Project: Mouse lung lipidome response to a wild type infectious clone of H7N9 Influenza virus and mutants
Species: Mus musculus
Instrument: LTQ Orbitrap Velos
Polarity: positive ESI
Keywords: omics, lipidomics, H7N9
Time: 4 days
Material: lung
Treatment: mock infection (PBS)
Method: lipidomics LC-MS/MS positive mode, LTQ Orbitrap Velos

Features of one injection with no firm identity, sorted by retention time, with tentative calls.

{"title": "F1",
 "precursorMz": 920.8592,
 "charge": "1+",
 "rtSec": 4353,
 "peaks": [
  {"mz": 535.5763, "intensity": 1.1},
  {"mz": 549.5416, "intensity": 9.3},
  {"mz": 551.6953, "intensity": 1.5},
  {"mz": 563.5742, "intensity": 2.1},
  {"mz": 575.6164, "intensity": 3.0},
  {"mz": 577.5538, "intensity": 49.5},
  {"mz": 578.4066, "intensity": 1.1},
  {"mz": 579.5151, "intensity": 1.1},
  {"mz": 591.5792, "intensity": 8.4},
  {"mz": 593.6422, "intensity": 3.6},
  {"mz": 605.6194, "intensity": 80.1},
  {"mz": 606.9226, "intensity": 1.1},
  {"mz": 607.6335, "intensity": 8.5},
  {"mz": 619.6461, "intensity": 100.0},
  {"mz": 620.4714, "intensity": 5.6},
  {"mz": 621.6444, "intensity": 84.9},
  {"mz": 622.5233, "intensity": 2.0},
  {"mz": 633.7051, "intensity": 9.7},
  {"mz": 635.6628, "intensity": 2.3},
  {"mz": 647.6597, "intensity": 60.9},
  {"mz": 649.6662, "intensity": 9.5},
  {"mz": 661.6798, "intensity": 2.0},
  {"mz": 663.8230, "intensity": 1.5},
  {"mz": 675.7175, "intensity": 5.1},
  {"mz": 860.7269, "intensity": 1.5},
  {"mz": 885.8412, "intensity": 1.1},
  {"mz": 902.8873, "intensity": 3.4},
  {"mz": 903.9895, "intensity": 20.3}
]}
Ion formula probably C58H114NO6+.

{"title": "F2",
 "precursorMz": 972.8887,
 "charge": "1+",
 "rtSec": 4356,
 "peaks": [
  {"mz": 573.6360, "intensity": 2.4},
  {"mz": 575.6393, "intensity": 10.1},
  {"mz": 589.5402, "intensity": 4.2},
  {"mz": 601.5753, "intensity": 72.0, "label": "C37H77O5+"},
  {"mz": 602.3961, "intensity": 1.4},
  {"mz": 603.5780, "intensity": 36.6},
  {"mz": 605.7124, "intensity": 2.0},
  {"mz": 615.6552, "intensity": 2.3},
  {"mz": 617.6144, "intensity": 3.6},
  {"mz": 629.6383, "intensity": 7.0},
  {"mz": 631.6842, "intensity": 2.7},
  {"mz": 645.7129, "intensity": 5.5},
  {"mz": 647.6511, "intensity": 1.6},
  {"mz": 657.7407, "intensity": 2.5},
  {"mz": 659.7666, "intensity": 4.1},
  {"mz": 671.6877, "intensity": 12.4},
  {"mz": 673.6858, "intensity": 100.0, "label": "C46H89O2+"},
  {"mz": 674.7127, "intensity": 1.9},
  {"mz": 675.6850, "intensity": 61.8},
  {"mz": 676.6765, "intensity": 1.5},
  {"mz": 685.7542, "intensity": 2.8},
  {"mz": 687.6735, "intensity": 4.7},
  {"mz": 699.7162, "intensity": 11.5},
  {"mz": 701.8301, "intensity": 6.9},
  {"mz": 938.1019, "intensity": 10.2},
  {"mz": 955.1584, "intensity": 7.5},
  {"mz": 955.9542, "intensity": 85.7},
  {"mz": 957.0120, "intensity": 2.1}
]}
Ion formula probably C62H118NO6+. A better scan would help confirm this. Confidence 0.76.

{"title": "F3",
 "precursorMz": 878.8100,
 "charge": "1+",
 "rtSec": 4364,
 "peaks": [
  {"mz": 551.5535, "intensity": 1.7},
  {"mz": 575.6458, "intensity": 1.6},
  {"mz": 576.5984, "intensity": 4.0},
  {"mz": 577.5920, "intensity": 81.4, "label": "C39H77O2+"},
  {"mz": 578.5980, "intensity": 47.6},
  {"mz": 579.5914, "intensity": 91.6},
  {"mz": 580.6198, "intensity": 3.5},
  {"mz": 581.5831, "intensity": 1.8},
  {"mz": 597.5251, "intensity": 4.7},
  {"mz": 598.6167, "intensity": 2.1},
  {"mz": 599.6006, "intensity": 1.9},
  {"mz": 603.6392, "intensity": 6.9, "label": "C42H83O+"},
  {"mz": 604.6206, "intensity": 24.0},
  {"mz": 605.6206, "intensity": 100.0, "label": "C41H81O2+"},
  {"mz": 606.5562, "intensity": 5.6},
  {"mz": 607.5721, "intensity": 4.5},
  {"mz": 623.5803, "intensity": 3.9},
  {"mz": 625.6127, "intensity": 1.3},
  {"mz": 843.7594, "intensity": 1.2},
  {"mz": 860.8711, "intensity": 2.6},
  {"mz": 861.8356, "intensity": 21.3}
]}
Ion formula C55H108NO6+; adduct and structure open. Likely class: Glycerolipids. A better scan would help confirm this. Confidence 0.97.

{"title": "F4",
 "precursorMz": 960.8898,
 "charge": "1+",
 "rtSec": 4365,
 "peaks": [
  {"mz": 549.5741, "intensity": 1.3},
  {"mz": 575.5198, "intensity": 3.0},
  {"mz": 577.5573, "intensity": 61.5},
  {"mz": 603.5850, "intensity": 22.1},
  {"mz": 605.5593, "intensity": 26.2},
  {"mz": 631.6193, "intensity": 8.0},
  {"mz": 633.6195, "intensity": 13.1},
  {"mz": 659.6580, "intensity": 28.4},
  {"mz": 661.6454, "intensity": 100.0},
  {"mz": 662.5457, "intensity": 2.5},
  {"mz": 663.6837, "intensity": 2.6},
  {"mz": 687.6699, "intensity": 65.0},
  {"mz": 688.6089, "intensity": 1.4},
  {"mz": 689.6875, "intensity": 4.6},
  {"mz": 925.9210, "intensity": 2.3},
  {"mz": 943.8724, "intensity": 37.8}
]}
Ion formula probably C61H118NO6+.

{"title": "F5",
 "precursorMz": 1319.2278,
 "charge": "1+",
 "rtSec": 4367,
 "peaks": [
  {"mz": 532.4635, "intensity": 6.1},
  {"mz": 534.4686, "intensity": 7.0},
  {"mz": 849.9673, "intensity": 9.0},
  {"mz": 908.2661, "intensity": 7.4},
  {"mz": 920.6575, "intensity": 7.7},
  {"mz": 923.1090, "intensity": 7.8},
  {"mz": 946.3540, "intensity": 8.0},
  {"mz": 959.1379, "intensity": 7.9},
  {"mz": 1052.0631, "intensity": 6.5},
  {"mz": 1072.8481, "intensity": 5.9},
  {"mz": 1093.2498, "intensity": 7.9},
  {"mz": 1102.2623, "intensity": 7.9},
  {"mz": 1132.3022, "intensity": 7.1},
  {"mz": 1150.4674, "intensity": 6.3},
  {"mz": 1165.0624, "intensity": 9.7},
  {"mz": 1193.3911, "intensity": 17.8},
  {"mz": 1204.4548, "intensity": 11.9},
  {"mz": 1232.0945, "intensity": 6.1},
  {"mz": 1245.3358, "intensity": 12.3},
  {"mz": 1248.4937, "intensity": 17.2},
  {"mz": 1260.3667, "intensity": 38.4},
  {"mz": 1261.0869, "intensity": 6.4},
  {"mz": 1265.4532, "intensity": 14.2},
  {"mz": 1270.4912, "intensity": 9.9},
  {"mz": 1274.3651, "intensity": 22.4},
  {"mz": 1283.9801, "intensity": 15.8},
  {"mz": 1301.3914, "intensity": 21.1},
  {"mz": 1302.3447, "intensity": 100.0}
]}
Ion formula probably C90H160NO4+. Another ion of the same compound would help confirm this. Much of the strong signal is not assigned to this ion.

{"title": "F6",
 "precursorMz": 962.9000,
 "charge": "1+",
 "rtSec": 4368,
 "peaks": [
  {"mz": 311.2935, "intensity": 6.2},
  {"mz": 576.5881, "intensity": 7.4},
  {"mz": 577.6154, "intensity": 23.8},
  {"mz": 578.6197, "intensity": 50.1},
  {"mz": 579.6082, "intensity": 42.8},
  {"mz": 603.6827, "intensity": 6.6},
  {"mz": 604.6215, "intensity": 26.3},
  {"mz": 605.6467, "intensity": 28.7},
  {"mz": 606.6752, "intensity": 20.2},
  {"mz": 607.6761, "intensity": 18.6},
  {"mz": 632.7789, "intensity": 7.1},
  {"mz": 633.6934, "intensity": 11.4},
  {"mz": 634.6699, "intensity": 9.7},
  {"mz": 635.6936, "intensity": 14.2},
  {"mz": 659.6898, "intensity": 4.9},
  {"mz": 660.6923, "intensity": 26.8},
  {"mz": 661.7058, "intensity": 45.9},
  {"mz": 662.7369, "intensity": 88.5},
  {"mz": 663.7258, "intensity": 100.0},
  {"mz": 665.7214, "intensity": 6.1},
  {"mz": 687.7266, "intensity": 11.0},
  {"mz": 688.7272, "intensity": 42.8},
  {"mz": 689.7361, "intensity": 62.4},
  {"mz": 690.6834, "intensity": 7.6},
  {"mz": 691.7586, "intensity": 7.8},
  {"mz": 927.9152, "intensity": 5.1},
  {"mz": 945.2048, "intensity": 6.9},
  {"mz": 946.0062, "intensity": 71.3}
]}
Ion formula probably C61H118NO6+. The selected precursor is its M+2 isotope peak.

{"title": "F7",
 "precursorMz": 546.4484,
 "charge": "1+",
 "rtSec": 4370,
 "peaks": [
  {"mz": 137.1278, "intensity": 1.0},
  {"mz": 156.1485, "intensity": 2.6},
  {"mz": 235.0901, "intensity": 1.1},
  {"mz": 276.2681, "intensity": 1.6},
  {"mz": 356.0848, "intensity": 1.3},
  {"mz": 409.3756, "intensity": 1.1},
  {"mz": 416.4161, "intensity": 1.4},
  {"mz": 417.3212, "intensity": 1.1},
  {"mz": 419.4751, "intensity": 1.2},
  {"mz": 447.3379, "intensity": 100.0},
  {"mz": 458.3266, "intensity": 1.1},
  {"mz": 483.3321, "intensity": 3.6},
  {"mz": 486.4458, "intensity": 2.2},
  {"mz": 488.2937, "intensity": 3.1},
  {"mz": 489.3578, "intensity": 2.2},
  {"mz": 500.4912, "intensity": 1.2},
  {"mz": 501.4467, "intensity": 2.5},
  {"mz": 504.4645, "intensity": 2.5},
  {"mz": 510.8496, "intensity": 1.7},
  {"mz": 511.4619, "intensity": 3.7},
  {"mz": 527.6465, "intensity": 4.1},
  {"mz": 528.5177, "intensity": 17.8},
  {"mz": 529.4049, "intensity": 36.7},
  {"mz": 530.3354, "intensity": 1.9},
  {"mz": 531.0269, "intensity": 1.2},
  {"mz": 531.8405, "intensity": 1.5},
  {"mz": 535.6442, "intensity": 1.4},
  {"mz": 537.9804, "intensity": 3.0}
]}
Ion formula probably C34H60NO4+. A better scan would help confirm this.

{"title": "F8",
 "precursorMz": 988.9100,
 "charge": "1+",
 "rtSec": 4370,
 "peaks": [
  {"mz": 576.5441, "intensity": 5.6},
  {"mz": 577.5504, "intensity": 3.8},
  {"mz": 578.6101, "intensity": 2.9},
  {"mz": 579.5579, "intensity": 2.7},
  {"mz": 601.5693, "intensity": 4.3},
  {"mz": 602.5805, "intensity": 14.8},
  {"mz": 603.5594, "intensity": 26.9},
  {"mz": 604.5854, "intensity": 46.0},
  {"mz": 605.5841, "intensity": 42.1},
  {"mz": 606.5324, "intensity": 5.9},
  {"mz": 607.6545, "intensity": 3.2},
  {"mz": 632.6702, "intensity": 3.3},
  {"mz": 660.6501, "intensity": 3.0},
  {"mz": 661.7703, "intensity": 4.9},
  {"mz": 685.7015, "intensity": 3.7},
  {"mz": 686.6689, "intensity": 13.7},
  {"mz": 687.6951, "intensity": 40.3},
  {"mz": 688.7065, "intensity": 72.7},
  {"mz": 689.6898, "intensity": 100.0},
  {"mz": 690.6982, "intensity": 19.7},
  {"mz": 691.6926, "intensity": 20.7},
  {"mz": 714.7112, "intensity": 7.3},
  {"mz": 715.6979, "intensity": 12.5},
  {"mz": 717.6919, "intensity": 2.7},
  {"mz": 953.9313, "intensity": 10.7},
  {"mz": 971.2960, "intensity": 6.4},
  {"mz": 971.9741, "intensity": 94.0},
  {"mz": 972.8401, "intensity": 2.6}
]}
Ion formula probably C63H120NO6+. The selected precursor is its M+2 isotope peak.
